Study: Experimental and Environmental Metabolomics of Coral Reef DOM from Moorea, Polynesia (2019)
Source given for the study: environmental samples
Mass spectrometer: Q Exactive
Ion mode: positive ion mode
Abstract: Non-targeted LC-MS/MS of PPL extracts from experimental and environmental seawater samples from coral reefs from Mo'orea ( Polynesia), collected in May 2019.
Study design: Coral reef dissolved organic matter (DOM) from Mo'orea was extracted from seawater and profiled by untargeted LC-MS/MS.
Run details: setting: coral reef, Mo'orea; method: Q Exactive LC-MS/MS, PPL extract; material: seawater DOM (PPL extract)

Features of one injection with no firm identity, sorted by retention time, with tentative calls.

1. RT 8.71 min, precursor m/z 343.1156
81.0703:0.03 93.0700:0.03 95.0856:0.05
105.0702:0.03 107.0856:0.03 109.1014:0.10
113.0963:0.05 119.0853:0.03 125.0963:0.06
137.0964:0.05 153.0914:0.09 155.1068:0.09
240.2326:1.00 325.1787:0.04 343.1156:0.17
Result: Ion formula probably C14H24KO7+. Another ion of the same compound would help confirm this. Much of the strong signal is not assigned to this ion.

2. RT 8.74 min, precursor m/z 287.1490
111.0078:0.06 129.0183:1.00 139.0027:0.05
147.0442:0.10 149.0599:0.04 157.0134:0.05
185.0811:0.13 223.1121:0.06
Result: Ion formula probably C14H23O6+.
Assigned peaks: 185.0811 C9H13O4+ (C5H10O2 lost); 157.0134 C6H5O5+ (C8H18O lost); 147.0442 C9H7O2+ (C5H16O4 lost); 129.0183 C5H5O4+ (C9H18O2 lost); 111.0078 C5H3O3+ (C9H20O3 lost)

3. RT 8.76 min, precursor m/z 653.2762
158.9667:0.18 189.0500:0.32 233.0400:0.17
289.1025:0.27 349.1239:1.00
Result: Formula candidates: C29H50O12PS+ (100% of fragment height). Top candidate: [M+H]+ of C29H49O12PS. Assuming C29H50O12PS+: fragment formulas: 349.1239 C15H26O5PS+, 233.0400 C9H14O3PS+.

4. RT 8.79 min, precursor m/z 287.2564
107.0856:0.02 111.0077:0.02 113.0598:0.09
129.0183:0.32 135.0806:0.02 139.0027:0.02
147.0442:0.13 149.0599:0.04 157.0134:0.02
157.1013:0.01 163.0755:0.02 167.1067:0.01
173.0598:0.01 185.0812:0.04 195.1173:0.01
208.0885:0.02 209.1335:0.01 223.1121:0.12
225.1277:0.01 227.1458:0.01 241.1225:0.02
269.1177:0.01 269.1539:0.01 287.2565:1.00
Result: Not annotated.

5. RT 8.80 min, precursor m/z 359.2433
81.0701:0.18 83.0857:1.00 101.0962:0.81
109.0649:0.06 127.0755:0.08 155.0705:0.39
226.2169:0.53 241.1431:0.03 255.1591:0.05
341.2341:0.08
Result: Ion C19H35O6+, likely [M+H]+ of C19H34O6; structure open.
Assigned peaks: 255.1591 C14H23O4+ (C5H12O2 lost); 155.0705 C8H11O3+; 127.0755 C7H11O2+; 109.0649 C7H9O+; 101.0962 C6H13O+; 83.0857 C6H11+; 81.0701 C6H9+

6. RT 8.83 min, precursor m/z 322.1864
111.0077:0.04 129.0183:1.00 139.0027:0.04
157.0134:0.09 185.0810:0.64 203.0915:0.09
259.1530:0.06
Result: [M+NH4]+ of C14H24O7; a weak lead is 1,3-Dibutyl citrate, CCCCOC(=O)CC(O)(CC(=O)OCCCC)C(=O)O or something close to it. Class: Carboxylic acids and derivatives.
Assigned peaks: 203.0915 C9H15O5+ (C5H13NO2 lost); 157.0134 C6H5O5+ (C8H23NO2 lost); 129.0183 C5H5O4+ (C9H23NO3 lost); 111.0077 C5H3O3+
Structure candidates for C14H24O7 [M+NH4]+, most likely first: 1,3-Dibutyl citrate, CCCCOC(=O)CC(O)(CC(=O)OCCCC)C(=O)O (28%); 5-butoxy-3-butoxycarbonyl-3-hydroxy-5-oxopentanoic acid, CCCCOC(=O)CC(O)(CC(=O)O)C(=O)OCCCC (9%); something else (63%)

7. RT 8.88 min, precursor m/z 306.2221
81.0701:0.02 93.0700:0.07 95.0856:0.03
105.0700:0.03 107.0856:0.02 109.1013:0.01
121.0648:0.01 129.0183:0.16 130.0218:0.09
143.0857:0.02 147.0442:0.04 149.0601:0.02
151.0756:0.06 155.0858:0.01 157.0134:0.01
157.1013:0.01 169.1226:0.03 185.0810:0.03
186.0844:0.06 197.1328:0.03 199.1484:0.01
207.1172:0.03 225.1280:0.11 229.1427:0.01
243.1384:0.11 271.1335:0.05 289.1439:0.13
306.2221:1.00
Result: Fragments with one fitting formula: 157.1013 C12H13+, 155.0858 C12H11+, 143.0857 C11H11+, 109.1013 C8H13+, 107.0856 C8H11+, 105.0700 C8H9+, 95.0856 C7H11+, 93.0700 C7H9+, 81.0701 C6H9+.

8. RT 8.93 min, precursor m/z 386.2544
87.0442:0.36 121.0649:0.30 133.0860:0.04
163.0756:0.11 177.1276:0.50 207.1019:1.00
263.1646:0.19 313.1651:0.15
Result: [M+NH4]+ of C20H32O6, probably Cc1cc(CCC(=O)OCCOCCOCCO)cc(C(C)(C)C)c1O. Class: Benzene and substituted derivatives.
Assigned peaks: 313.1651 C16H25O6+ (piece *c1cc(CCC(=O)OCCOCCOCCO)cc(C)c1O); 207.1019 C12H15O3+ (C8H21NO3 lost); 177.1276 C12H17O+ (piece *Cc1cc(C)c(O)c(C(C)(C)C)c1); 163.0756 C10H11O2+; 121.0649 C8H9O+; 87.0442 C4H7O2+
Structure candidates for C20H32O6 [M+NH4]+, most likely first: Cc1cc(CCC(=O)OCCOCCOCCO)cc(C(C)(C)C)c1O (80%); something else (20%)

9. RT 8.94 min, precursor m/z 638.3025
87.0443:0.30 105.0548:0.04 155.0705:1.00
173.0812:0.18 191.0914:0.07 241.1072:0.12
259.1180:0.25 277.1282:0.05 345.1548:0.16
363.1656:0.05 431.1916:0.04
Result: [M+NH4]+ of C28H44O15, probably CC(O)CC(=O)OC(C)CC(=O)OC(C)CC(=O)OC(C)CC(=O)OC(C)CC(=O)OC(C)CC(=O)OC(C)CC(=O)O. Class: Carboxylic acids and derivatives.
Assigned peaks: 431.1916 C20H31O10+; 363.1656 C16H27O9+; 345.1548 C16H25O8+; 277.1282 C12H21O7+; 259.1180 C12H19O6+; 241.1072 C12H17O5+; 191.0914 C8H15O5+; 173.0812 C8H13O4+; 155.0705 C8H11O3+; 105.0548 C4H9O3+; 87.0443 C4H7O2+
Structure candidates for C28H44O15 [M+NH4]+, most likely first: CC(O)CC(=O)OC(C)CC(=O)OC(C)CC(=O)OC(C)CC(=O)OC(C)CC(=O)OC(C)CC(=O)OC(C)CC(=O)O (75%); something else (25%)

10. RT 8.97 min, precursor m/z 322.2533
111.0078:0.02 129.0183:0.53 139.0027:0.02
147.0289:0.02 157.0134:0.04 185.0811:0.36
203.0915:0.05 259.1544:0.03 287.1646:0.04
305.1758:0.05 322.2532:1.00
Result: No confident match or formula.

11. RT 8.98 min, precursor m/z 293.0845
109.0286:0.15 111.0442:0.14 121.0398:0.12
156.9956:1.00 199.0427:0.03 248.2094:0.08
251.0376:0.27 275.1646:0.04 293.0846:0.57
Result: [M+H]+ of C15H16O4S; best candidate, uncertain: 4-((4-Isopropoxyphenyl)sulfonyl)phenol, CC(C)Oc1ccc(S(=O)(=O)c2ccc(O)cc2)cc1. Class: Benzene and substituted derivatives.
Assigned peaks: 293.0846 C15H17O4S+ precursor; 251.0376 C12H11O4S+ (C3H6 lost); 156.9956 C6H5O3S+ (C9H12O lost); 111.0442 C6H7O2+ (C9H10O2S lost); 109.0286 C6H5O2+ (C9H12O2S lost)
Structure candidates for C15H16O4S [M+H]+, most likely first: 4-((4-Isopropoxyphenyl)sulfonyl)phenol, CC(C)Oc1ccc(S(=O)(=O)c2ccc(O)cc2)cc1 (53%); something else (47%)

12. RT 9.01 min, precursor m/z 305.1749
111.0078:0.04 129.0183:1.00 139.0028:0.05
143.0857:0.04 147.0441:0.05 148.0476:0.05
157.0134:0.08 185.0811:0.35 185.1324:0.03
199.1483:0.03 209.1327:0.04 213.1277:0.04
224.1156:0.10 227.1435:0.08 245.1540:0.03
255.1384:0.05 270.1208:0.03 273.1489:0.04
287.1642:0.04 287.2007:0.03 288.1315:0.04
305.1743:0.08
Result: The ion is C18H25O4+. This scan alone may not settle the call.
Assigned peaks: 305.1743 C18H25O4+ precursor; 287.1642 C18H23O3+ (H2O lost); 255.1384 C17H19O2+ (CH6O2 lost); 227.1435 C16H19O+ (C2H6O3 lost); 209.1327 C16H17+ (C2H8O4 lost); 185.0811 C9H13O4+ (C9H12 lost); 147.0441 C9H7O2+ (C9H18O2 lost); 129.0183 C5H5O4+ (C13H20 lost)

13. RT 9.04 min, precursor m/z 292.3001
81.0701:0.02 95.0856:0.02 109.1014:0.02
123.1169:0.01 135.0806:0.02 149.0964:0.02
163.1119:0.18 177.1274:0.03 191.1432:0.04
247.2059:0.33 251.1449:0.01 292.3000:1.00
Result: Fragments with one fitting formula: 109.1014 C8H13+, 95.0856 C7H11+.

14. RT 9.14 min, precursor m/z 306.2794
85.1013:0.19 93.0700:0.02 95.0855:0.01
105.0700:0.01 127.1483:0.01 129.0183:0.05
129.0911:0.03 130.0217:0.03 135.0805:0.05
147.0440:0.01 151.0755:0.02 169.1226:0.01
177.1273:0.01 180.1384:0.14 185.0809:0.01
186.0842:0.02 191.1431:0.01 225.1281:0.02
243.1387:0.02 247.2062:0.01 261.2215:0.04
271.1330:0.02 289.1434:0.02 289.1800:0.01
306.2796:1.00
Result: Ion C20H36NO+, likely [M+H]+ of C20H35NO; structure open.
Assigned peaks: 306.2796 C20H36NO+ precursor; 261.2215 C18H29O+ (C2H7N lost); 247.2062 C17H27O+ (C3H9N lost); 191.1431 C13H19O+ (C7H17N lost); 180.1384 C11H18NO+ (C9H18 lost); 177.1273 C12H17O+ (C8H19N lost); 135.0805 C9H11O+ (C11H25N lost); 127.1483 C9H19+ (C11H17NO lost); 105.0700 C8H9+; 95.0855 C7H11+; 93.0700 C7H9+; 85.1013 C6H13+

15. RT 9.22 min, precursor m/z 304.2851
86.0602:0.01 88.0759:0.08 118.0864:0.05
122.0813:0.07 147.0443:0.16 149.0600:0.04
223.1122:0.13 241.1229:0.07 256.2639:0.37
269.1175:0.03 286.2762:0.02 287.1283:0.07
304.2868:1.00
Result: Fragments with one fitting formula: 122.0813 C4H12NO3+, 118.0864 C5H12NO2+, 88.0759 C4H10NO+.

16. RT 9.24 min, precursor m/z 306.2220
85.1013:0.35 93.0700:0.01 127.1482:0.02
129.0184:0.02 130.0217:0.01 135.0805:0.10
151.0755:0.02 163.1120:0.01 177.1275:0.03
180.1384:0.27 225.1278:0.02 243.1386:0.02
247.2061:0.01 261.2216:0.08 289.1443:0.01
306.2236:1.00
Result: Fragments with one fitting formula: 127.1482 C9H19+, 85.1013 C6H13+.

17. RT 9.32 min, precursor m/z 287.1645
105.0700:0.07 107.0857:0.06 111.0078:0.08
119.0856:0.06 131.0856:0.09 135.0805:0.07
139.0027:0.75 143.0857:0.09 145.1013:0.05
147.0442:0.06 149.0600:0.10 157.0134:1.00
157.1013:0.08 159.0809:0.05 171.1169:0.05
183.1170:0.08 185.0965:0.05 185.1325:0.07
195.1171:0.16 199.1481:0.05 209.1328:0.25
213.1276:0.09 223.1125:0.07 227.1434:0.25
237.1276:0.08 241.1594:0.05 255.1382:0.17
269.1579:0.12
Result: The ion is C18H23O3+.

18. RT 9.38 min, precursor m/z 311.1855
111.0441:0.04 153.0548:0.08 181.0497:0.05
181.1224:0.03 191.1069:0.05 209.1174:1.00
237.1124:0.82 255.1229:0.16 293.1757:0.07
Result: Ion C17H27O5+, likely [M+H]+ of C17H26O5; structure open.
Assigned peaks: 293.1757 C17H25O4+ (H2O lost); 255.1229 C13H19O5+ (C4H8 lost); 237.1124 C13H17O4+ (C4H10O lost); 209.1174 C12H17O3+ (C5H10O2 lost); 191.1069 C12H15O2+ (C5H12O3 lost); 181.0497 C9H9O4+ (C8H18O lost); 153.0548 C8H9O3+ (C9H18O2 lost); 111.0441 C6H7O2+

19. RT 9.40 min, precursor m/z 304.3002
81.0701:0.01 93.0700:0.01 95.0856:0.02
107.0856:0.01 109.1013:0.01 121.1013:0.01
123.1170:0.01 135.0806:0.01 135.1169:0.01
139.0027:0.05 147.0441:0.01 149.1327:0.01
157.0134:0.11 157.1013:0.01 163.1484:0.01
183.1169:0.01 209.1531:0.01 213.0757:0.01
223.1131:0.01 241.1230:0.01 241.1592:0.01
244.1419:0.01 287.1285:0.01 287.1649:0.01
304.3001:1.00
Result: Ion formula probably C21H38N+. This spectrum alone may not be enough to confirm it.
